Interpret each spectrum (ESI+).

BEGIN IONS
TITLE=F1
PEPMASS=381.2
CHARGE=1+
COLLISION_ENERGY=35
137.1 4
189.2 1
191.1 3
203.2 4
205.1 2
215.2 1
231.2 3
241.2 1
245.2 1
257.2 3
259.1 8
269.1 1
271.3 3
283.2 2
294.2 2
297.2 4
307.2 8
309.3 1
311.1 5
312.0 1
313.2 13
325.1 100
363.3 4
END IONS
Best ion formula, uncertain: C24H29O4+. This spectrum alone may not be enough to confirm it. tR 39.6 min.

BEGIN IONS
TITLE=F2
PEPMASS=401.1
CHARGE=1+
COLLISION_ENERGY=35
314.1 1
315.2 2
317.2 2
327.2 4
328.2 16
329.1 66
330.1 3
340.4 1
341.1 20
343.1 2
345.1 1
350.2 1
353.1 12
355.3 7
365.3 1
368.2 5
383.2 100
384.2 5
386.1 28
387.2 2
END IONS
Best ion formula, uncertain: C14H21N6O6S+. This spectrum alone may not be enough to confirm it. tR 40.4 min.

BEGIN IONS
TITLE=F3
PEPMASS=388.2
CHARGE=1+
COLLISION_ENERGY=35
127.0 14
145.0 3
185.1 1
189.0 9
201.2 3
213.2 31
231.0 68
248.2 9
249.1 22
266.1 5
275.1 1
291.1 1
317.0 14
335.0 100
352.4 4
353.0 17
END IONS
Best ion formula, uncertain: C17H26NO9+. This spectrum alone may not be enough to confirm it. tR 33.8 min.

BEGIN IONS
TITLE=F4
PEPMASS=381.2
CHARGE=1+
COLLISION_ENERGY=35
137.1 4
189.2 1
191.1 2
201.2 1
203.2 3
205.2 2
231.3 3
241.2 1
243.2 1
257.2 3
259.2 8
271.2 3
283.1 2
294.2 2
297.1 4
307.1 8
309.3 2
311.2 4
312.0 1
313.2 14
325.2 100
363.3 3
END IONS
Best ion formula, uncertain: C24H29O4+. This spectrum alone may not be enough to confirm it. tR 39.6 min.

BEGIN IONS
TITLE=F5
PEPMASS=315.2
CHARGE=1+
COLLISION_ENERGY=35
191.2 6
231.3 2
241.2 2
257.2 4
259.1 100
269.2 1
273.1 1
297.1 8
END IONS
Best ion formula, uncertain: C19H23O4+. This spectrum alone may not be enough to confirm it. tR 40.8 min.

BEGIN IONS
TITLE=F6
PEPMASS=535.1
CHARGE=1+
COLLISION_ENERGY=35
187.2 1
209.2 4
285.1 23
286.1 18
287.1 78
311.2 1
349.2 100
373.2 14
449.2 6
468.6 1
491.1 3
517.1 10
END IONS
Best ion formula, uncertain: C24H23O14+. This spectrum alone may not be enough to confirm it. tR 35.7 min.

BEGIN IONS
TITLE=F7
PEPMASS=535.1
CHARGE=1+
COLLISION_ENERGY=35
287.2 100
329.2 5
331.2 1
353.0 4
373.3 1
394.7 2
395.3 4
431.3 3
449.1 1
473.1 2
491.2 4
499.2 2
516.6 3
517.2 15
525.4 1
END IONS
Best ion formula, uncertain: C24H23O14+. This spectrum alone may not be enough to confirm it. tR 34.7 min.

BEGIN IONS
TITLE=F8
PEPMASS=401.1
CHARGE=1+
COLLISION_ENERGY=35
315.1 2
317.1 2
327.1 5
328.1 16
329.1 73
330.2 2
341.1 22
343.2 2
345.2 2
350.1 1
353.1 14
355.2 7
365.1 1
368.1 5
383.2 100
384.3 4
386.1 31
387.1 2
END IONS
Best ion formula, uncertain: C14H21N6O6S+. This spectrum alone may not be enough to confirm it. tR 40.4 min.

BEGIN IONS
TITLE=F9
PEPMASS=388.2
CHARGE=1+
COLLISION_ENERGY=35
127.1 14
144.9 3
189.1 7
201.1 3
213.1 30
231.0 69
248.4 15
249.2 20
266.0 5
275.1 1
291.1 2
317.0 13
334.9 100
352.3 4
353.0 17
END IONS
Best ion formula, uncertain: C17H26NO9+. This spectrum alone may not be enough to confirm it. tR 33.7 min.

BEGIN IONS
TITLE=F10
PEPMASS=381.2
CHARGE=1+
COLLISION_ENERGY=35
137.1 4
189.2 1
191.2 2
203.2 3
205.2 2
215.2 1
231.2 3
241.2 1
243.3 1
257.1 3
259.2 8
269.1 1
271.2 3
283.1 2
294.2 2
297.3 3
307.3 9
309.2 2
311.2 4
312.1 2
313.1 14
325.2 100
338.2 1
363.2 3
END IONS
Best ion formula, uncertain: C24H29O4+. This spectrum alone may not be enough to confirm it. tR 39.5 min.

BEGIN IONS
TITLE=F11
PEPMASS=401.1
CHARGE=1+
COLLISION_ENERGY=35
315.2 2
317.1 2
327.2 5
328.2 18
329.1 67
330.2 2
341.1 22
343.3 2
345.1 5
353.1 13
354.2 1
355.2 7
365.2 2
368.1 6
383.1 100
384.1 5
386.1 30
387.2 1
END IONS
Best ion formula, uncertain: C14H21N6O6S+. This spectrum alone may not be enough to confirm it. tR 40.4 min.

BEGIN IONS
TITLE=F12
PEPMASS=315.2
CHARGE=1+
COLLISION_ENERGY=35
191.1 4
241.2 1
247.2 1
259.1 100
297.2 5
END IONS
Best ion formula, uncertain: C19H23O4+. This spectrum alone may not be enough to confirm it. tR 40.1 min.

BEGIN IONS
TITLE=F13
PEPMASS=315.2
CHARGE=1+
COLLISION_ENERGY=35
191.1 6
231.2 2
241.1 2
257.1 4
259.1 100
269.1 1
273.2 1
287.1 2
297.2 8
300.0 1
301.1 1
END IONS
Best ion formula, uncertain: C19H23O4+. This spectrum alone may not be enough to confirm it. tR 40.8 min.

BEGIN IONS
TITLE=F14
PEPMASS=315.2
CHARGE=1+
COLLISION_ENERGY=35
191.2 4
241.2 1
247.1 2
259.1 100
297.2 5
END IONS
Best ion formula, uncertain: C19H23O4+. This spectrum alone may not be enough to confirm it. tR 40.0 min.

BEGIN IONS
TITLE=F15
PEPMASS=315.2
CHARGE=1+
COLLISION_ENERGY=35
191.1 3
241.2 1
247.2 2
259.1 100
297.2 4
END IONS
Best ion formula, uncertain: C19H23O4+. This spectrum alone may not be enough to confirm it. tR 40.0 min.

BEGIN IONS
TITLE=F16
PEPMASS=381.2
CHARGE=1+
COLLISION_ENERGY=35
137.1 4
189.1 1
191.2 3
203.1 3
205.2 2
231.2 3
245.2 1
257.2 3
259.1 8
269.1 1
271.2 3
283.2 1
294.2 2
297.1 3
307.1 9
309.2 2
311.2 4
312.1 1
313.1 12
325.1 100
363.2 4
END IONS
Best ion formula, uncertain: C24H29O4+. This spectrum alone may not be enough to confirm it. tR 39.6 min.

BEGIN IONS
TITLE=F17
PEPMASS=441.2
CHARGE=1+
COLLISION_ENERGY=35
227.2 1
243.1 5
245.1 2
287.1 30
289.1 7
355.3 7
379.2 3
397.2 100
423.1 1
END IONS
Best ion formula, uncertain: C19H30NaO10+. This spectrum alone may not be enough to confirm it. tR 35.7 min.

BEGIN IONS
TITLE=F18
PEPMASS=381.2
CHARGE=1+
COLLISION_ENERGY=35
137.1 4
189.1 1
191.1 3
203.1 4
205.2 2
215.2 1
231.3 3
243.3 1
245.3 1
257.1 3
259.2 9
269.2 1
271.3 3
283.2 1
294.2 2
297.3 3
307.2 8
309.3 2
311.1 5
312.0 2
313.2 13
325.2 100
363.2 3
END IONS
Best ion formula, uncertain: C24H29O4+. This spectrum alone may not be enough to confirm it. tR 39.7 min.

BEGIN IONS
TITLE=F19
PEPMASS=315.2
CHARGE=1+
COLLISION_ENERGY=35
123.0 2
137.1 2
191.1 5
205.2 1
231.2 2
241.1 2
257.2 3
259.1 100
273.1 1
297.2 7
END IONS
Best ion formula, uncertain: C19H23O4+. This spectrum alone may not be enough to confirm it. tR 40.8 min.

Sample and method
The study covers: Glycyrrhiza glabra, Glycyrrhiza pallidiflora, Glycyrrhiza uralensis
MS platform: LTQ-FT (Thermo Fisher Scientific)
Sample: tissue: leaf; isolate: KDRI2022_SE34_GU0001; organism: Glycyrrhiza uralensis
Title: Comparison of leaf metabolits among Glycyrrhiza species
